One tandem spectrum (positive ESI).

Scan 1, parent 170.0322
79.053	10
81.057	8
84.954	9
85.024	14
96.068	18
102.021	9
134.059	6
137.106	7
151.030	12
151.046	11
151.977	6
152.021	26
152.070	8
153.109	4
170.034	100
The ion is C4H9KN3O2+. This ion alone may not settle the call. It comes off at 0.3 min.

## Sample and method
Organism: Mus musculus
Acquired on: maXis
Health: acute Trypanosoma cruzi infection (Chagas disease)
Material: heart tissue
Title: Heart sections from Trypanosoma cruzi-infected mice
